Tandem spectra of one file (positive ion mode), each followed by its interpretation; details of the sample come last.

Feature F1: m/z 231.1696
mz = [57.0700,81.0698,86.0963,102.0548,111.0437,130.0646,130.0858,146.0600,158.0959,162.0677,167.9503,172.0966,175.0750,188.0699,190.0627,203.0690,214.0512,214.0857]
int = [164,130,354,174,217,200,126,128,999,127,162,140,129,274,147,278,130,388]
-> Best ion formula, uncertain: C11H23N2O3+. This scan alone may not settle the call. Some main peaks are unassigned, so the spectrum may be mixed. Retention time: 109 s.

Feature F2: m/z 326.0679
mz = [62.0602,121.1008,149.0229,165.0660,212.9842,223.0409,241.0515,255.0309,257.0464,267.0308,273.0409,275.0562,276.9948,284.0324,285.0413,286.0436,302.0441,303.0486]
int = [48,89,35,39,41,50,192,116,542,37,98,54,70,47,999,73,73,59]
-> Probably not a sample metabolite as such: iron adduct ion, FeC13H20NO5+. Retention time: 109 s.

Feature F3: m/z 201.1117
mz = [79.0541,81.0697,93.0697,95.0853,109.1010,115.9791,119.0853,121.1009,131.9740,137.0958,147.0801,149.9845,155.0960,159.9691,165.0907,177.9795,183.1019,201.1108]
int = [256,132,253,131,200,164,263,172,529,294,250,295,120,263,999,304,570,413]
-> Losses from the precursor: H2O to 183.1019, 2 H2O to 165.0907, 3 H2O to 147.0801, CH2O2 + H2O to 137.0958. By mass alone: 137.0958 C9H13O+, 121.1009 C9H13+, 109.1010 C8H13+, 95.0853 C7H11+, 93.0697 C7H9+, 81.0697 C6H9+, 79.0541 C6H7+. Retention time: 110 s.

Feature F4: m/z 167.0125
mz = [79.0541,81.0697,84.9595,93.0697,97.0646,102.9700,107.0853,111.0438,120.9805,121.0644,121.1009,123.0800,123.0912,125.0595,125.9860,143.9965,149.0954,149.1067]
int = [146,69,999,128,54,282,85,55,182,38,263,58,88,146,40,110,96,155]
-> Probably not a sample metabolite as such: calcium adduct ion, CaC5H7N2O2+. This scan alone may not settle the call. Retention time: 112 s.

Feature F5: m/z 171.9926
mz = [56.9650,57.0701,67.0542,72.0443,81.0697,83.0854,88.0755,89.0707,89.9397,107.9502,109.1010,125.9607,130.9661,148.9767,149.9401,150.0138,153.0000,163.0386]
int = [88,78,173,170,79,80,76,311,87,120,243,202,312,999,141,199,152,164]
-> Probably not a sample metabolite as such: iron adduct ion, FeC4H8N2O2+. Retention time: 112 s.

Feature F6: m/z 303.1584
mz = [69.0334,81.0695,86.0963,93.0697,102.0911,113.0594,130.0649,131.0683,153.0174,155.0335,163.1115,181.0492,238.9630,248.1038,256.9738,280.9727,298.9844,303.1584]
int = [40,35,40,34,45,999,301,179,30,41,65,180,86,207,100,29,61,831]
annotation = ["","","","","","C6H9O2+","","","","C7H7O4+","C11H15O+","C9H9O4+","","C14H16O4+•","","","","C18H23O4+ precursor"]
-> C18H23O4+; most likely C18H22O4 as [M+H]+. No structure assigned. Retention time: 113 s.
Possible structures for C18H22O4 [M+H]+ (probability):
- Solanapyrone A, COc1cc(C2C(C)C=CC3CCCCC32)oc(=O)c1C=O (0.09)
- prosolanapyrone III, CC=CC=CCCCCC=Cc1cc(OC)c(C=O)c(=O)o1 (0.08)
- something else (0.83)

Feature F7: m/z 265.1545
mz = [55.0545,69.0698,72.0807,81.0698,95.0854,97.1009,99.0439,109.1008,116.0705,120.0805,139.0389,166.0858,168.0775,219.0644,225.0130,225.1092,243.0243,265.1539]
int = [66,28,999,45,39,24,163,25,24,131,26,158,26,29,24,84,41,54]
annotation = ["C4H7+","","C4H10N+","C6H9+","","","C5H7O2+","","","C8H10N+","","C9H12NO2+ (C5H9NO lost)","","","","","","C14H21N2O3+ precursor"]
-> Tentatively Valylphenylalanine, CC(C)C(N)C(=O)NC(Cc1ccccc1)C(=O)O or a related isomer (C14H20N2O3, [M+H]+). Likely class: Carboxylic acids and derivatives. Retention time: 113 s.
Possible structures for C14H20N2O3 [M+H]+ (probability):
- Valylphenylalanine, CC(C)C(N)C(=O)NC(Cc1ccccc1)C(=O)O (0.56)
- something else (0.44)

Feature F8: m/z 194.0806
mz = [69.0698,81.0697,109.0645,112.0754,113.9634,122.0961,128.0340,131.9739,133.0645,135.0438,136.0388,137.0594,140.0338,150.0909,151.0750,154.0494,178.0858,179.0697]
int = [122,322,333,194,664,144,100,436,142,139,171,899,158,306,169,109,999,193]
annotation = ["C5H9+","C6H9+","C7H9O+ (C3H3NO2 lost)","C6H10NO+ (C4H2O2 lost)","","C8H12N+ (C2O3 lost)","C5H6NO3+ (C5H6 lost)","","C9H9O+ (CH3NO2 lost)","C8H7O2+ (C2H5NO lost)","C7H6NO2+ (C3H6O lost)","C8H9O2+ (C2H3NO lost)","C6H6NO3+ (C4H6 lost)","C9H12NO+ (CO2 lost)","C9H11O2+ (HNCO lost)","C7H8NO3+ (C3H4 lost)","",""]
-> The ion is C10H12NO3+. Retention time: 115 s.

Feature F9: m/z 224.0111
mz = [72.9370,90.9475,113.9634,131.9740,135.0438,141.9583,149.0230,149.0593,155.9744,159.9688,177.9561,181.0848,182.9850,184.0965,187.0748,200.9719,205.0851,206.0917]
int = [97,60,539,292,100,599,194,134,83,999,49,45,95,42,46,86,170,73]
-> Probably not a sample metabolite as such: iron adduct ion, FeC7H10N3O2+. Retention time: 115 s.

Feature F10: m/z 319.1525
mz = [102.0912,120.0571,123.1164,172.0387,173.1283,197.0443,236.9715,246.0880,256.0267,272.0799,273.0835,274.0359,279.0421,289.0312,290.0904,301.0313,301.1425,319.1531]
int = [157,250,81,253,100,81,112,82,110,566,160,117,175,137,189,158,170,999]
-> The ion is C18H23O5+. This scan alone may not settle the call. Some main peaks are unassigned, so the spectrum may be mixed. Retention time: 116 s.

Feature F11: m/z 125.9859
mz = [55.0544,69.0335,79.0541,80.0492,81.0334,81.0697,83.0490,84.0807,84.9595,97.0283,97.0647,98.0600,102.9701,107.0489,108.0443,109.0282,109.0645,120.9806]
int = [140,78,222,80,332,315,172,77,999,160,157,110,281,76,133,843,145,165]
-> Not annotated. Retention time: 117 s.

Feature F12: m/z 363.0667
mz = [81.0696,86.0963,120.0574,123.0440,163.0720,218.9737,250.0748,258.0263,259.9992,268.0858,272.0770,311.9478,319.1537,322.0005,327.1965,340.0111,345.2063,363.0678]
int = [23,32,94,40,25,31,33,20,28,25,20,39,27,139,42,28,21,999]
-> By mass alone: 123.0440 C7H7O2+, 86.0963 C5H12N+, 81.0696 C6H9+. Retention time: 117 s.

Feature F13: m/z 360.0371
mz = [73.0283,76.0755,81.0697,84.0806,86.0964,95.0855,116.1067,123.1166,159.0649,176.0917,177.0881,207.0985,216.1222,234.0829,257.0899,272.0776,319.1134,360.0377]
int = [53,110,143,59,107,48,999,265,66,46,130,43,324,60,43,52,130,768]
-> By mass alone: 159.0649 C7H11O4+, 123.1166 C9H15+, 116.1067 C6H14NO+, 86.0964 C5H12N+, 84.0806 C5H10N+, 81.0697 C6H9+, 76.0755 C3H10NO+, 73.0283 C3H5O2+. Retention time: 117 s.

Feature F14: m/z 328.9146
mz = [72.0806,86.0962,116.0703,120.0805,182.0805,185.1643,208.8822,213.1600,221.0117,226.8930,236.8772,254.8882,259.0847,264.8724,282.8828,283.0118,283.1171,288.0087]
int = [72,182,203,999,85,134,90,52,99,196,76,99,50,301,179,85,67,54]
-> Reads as inorganic or metal-containing ion. This scan alone may not settle the call. Retention time: 119 s.

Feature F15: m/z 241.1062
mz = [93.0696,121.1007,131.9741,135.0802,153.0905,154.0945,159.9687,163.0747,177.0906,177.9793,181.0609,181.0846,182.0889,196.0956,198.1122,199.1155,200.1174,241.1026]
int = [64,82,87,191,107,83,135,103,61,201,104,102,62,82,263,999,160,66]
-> The ion is C12H17O5+. This scan alone may not settle the call. Some main peaks are unassigned, so the spectrum may be mixed. Retention time: 119 s.

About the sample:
Source: Alternaria
MS platform: Q Exactive
Sample: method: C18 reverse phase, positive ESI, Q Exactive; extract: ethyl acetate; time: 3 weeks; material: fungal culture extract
Dataset: Chemical and Genetic Fungal Diversity
Accession: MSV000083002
